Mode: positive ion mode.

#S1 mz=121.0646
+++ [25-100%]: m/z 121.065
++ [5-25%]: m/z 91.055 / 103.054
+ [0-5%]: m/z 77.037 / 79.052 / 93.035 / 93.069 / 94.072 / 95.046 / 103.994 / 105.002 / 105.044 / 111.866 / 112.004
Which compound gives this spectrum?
Composition C8H9O+; not identified further. A better scan would help confirm this. (p = 0.98). RT = 0.6 min.
Peak formulas, by exact mass: 91.055 = C7H7+; 93.069 = C7H9+; 103.054 = C8H7+; 121.065 = C8H9O+ precursor

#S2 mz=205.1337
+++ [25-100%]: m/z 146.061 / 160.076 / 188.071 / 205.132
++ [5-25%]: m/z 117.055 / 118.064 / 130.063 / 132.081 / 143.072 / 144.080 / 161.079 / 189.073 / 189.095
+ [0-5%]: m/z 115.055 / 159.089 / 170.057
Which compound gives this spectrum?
Composition C12H17N2O+; not identified further. A better scan would help confirm this. RT = 1.0 min

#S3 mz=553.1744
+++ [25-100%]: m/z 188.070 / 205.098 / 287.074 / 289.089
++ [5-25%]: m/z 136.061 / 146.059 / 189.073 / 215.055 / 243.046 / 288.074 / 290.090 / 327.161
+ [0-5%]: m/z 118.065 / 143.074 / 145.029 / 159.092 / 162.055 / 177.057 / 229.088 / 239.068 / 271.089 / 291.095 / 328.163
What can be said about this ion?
Best ion formula, uncertain: C20H34NaO16+. (p = 0.51). RT = 1.2 min.
Peak formulas, by exact mass: 215.055 = C9H11O6+; 287.074 = C10H16NaO8+; 289.089 = C10H18NaO8+

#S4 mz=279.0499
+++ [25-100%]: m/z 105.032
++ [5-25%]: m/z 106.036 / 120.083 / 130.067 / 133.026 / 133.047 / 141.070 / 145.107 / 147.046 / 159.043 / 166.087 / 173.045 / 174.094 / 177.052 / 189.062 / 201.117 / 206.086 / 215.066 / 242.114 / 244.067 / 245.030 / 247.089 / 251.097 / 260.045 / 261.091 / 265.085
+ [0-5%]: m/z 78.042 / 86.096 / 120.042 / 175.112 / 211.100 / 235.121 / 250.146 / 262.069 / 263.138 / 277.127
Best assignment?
Best ion formula, uncertain: C13H11O7+. A better scan would help confirm this. Much of the strong signal is not assigned to this ion. RT = 1.3 min

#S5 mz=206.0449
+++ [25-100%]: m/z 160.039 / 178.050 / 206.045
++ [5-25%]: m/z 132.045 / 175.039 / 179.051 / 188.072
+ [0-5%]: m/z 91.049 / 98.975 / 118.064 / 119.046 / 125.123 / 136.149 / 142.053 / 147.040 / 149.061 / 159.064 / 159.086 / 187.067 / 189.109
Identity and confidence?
Likely formula C10H7NO4 ([M+H]+, ion C10H8NO4+). A better scan would help confirm this. (p = 0.73). RT = 1.3 min.
Chance of each structure for C10H7NO4 [M+H]+: xanthurenic acid, O=C(O)c1cc(O)c2cccc(O)c2n1 0.23; 6-hydroxykynurenic acid, O=C(O)c1cc(=O)c2cc(O)ccc2[nH]1 0.09; something else 0.68
Peak formulas, by exact mass: 118.064 = C8H8N+; 132.045 = C8H6NO+; 160.039 = C9H6NO2+; 178.050 = C9H8NO3+; 206.045 = C10H8NO4+ precursor

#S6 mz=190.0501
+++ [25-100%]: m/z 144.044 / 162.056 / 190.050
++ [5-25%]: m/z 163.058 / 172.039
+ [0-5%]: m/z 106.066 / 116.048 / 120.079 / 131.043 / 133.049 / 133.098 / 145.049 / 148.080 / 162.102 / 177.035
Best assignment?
Tentatively Kynurenic acid, O=C(O)c1cc(=O)c2ccccc2[nH]1 (C10H7NO3, [M+H]+). A better scan would help confirm this. (p = 0.54). RT = 1.4 min.
Chance of each structure for C10H7NO3 [M+H]+: Kynurenic acid, O=C(O)c1cc(=O)c2ccccc2[nH]1 0.54; 8-hydroxy-2-quinolinecarboxylic acid, O=C(O)c1ccc2cccc(O)c2n1 0.10; something else 0.36
Peak formulas, by exact mass: 144.044 = C9H6NO+; 162.056 = C9H8NO2+; 172.039 = C10H6NO2+; 190.050 = C10H8NO3+ precursor

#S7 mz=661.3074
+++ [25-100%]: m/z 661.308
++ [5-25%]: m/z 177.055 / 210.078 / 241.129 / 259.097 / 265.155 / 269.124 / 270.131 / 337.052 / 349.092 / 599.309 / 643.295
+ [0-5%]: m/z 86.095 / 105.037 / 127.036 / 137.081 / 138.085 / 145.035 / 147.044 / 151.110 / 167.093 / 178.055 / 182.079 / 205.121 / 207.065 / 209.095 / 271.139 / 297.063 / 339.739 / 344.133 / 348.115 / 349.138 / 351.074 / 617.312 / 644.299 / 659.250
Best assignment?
Losses from the precursor: H2O to 643.295. Formula: undetermined. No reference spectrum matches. RT = 1.5 min

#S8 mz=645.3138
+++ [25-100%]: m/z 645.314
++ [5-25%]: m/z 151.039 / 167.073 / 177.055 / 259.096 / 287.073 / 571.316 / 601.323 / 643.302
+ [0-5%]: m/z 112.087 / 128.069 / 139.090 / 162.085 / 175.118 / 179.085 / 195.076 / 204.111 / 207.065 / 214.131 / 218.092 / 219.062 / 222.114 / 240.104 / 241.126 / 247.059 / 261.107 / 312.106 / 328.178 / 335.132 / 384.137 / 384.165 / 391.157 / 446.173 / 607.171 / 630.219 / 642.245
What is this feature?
Losses from the precursor: CO2 to 601.323. Fragments with one fitting formula: 112.087 C5H10N3+. Formula: undetermined. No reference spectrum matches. RT = 1.8 min

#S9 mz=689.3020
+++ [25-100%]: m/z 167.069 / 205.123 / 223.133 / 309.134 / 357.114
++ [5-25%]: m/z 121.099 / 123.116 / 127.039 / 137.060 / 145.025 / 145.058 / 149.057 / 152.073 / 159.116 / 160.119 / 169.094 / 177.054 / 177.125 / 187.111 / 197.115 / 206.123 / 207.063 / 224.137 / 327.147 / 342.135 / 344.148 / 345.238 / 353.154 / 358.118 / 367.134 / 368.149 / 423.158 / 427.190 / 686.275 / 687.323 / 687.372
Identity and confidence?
Fragments with one fitting formula: 127.039 C6H7O3+, 123.116 C9H15+. Formula: undetermined. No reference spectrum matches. RT = 1.8 min

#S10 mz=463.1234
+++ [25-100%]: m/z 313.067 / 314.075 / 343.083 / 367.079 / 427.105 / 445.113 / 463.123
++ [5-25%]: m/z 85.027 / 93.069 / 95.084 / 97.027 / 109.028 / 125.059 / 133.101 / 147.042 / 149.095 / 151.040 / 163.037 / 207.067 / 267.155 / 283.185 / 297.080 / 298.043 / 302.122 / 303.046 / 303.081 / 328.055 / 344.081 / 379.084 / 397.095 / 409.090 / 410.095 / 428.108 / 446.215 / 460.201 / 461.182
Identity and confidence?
Composition C22H23O11+; not identified further. RT = 2.1 min

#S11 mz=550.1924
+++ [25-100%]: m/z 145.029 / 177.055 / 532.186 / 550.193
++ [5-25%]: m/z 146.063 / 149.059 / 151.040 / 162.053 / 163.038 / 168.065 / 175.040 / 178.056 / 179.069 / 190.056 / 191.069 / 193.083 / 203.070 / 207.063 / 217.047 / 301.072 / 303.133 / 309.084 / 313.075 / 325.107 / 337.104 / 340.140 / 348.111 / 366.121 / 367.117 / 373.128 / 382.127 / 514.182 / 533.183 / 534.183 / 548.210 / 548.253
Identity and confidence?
Best ion formula, uncertain: C26H32NO12+. A better scan would help confirm this. RT = 2.1 min

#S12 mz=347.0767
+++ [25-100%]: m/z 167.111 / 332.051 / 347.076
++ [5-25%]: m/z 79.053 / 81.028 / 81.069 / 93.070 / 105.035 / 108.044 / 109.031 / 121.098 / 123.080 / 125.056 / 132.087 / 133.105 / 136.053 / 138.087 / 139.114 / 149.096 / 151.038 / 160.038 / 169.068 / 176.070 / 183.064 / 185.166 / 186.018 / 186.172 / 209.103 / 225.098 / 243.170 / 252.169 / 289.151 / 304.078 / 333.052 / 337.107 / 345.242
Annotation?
Composition C17H15O8+; not identified further. A better scan would help confirm this. RT = 2.2 min

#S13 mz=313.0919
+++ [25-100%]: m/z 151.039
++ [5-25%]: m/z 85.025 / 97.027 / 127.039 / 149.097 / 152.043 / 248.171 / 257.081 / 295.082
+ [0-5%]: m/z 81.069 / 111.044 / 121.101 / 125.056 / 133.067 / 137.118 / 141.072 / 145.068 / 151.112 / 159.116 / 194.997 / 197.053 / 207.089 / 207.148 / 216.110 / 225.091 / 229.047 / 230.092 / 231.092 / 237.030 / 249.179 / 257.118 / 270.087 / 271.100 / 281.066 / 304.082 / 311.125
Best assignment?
Likely formula C14H16O8 ([M+H]+, ion C14H17O8+). (p = 0.83). RT = 2.3 min.
Peak formulas, by exact mass: 81.069 = C6H9+; 127.039 = C6H7O3+; 151.039 = C8H7O3+; 281.066 = C13H13O7+; 295.082 = C14H15O7+

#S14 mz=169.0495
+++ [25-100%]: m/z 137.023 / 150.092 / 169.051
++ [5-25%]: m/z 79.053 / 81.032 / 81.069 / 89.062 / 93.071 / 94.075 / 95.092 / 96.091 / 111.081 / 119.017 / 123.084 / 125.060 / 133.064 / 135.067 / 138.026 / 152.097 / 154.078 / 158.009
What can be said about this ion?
Losses from the precursor: CH4O to 137.023, CO2 to 125.060. Fragments with one fitting formula: 125.060 C7H9O2+. Formula: undetermined. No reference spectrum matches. RT = 2.3 min

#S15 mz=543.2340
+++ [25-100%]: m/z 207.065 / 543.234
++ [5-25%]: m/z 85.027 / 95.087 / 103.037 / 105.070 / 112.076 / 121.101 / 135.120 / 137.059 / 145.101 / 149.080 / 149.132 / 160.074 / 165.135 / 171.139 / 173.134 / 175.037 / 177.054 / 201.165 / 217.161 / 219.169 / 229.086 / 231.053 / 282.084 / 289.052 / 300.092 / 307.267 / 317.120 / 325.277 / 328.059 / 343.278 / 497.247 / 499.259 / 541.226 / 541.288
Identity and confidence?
Best ion formula, uncertain: C28H35N2O9+. A better scan would help confirm this. RT = 2.4 min

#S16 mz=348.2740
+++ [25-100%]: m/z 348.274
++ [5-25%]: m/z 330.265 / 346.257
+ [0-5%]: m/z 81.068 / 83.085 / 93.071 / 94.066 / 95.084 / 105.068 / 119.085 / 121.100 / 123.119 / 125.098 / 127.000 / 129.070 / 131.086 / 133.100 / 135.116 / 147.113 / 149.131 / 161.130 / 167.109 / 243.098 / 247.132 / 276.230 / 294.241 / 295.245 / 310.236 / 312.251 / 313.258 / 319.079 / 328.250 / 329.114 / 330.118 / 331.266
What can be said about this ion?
Best ion formula, uncertain: C18H38NO5+. A better scan would help confirm this. RT = 2.5 min

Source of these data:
Sample origin: Citrus sinensis
Acquired on: maXis 4G
Preparation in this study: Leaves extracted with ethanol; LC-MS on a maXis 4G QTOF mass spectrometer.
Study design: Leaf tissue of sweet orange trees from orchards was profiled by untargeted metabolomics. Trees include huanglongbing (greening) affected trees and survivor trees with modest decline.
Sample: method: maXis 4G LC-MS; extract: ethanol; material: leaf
Project: UCR citrus survivor study orchard samples 2018
